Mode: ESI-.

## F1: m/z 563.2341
59.014 [4], 71.014 [3], 89.024 [3], 108.022 [2], 124.017 [2]
152.011 [4], 193.123 [9] <C12H17O2->, 209.118 [5] <C12H17O3->, 221.118 [44] <C13H17O3->, 237.113 [100] <C13H17O4->
238.120 [7], 239.128 [2], 251.129 [3], 293.088 [2], 383.170 [2]
400.173 [27] <C19H28O9-•>, 401.180 [4], 563.234 [19] <C25H39O14- precursor>
Result: Tentative composition C25H39O14-. CE 27.5.

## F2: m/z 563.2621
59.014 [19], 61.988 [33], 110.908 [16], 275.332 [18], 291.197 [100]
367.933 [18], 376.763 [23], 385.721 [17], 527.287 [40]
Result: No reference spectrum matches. Formula: undetermined. Neutral losses: HCl to 527.287. Small ions: 59.014 C2H3O2-. CE 27.5.

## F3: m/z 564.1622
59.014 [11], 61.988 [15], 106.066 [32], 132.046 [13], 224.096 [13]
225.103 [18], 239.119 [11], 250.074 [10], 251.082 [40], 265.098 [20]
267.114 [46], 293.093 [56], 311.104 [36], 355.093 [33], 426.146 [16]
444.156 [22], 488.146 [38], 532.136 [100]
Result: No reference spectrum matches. Formula candidates: C28H26N3O10- (score 0.41, explains 97%). Neutral losses: CH4O to 532.136. Small ions: 106.066 C7H8N-, 59.014 C2H3O2-. CE 27.5.

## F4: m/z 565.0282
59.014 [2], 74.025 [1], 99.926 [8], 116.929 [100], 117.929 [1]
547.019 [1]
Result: Likely inorganic or metal-containing ion. CE 27.5.

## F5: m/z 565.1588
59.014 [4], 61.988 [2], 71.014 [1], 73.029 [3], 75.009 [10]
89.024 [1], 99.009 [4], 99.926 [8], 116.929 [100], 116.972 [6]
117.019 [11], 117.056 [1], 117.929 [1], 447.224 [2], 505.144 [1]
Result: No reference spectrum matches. Formula: undetermined. Small ions: 117.019 C4H5O4-, 75.009 C2H3O3-. CE 27.5.

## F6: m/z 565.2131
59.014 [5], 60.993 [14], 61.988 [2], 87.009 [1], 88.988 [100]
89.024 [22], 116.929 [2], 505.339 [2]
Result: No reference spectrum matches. Formula candidates: C24H37O15- (score 0.73, explains 84%); C37H29N2O4- (score 0.21, explains 90%). Assuming C24H37O15-: fragment formulas: 89.024 C3H5O3-, 88.988 C2HO4-, 60.993 CHO3-, 59.014 C2H3O2-. CE 27.5.

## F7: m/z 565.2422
59.014 [22] <C2H3O2->, 61.988 [51], 71.014 [15] <C3H3O2->, 89.024 [15] <C3H5O3->, 99.009 [7] <C4H3O3->
101.024 [8] <C4H5O3->, 109.029 [12] <C6H5O2->, 116.929 [13], 125.024 [8] <C6H5O3->, 131.034 [5] <C5H7O4->
141.017 [6], 149.045 [15] <C5H9O5->, 153.019 [15] <C7H5O4->, 168.006 [4], 183.030 [7] <C8H7O5->
479.224 [4], 529.266 [39] <C26H41O11- loss of HCl>, 565.241 [100] <C26H42ClO11- precursor>
Result: Ion formula C26H42ClO11-; adduct and structure open. CE 27.5.

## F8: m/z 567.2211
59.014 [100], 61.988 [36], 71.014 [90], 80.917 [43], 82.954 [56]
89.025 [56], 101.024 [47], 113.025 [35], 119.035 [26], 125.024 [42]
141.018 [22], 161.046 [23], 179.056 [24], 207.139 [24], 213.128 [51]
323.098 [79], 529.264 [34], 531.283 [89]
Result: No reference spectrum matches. Formula: undetermined. Small ions: 161.046 C6H9O5-, 125.024 C6H5O3-, 113.025 C5H5O3-, 101.024 C4H5O3-, 89.025 C3H5O3-, 71.014 C3H3O2-, 59.014 C2H3O2-. Possible markers: 161.046 (hexose fragment), 113.025 (hexuronic acid or hexose fragment), 89.025 (lactate). CE 27.5.

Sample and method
Source given for the study: Ardisia japonica
MS platform: Q Exactive
Dataset: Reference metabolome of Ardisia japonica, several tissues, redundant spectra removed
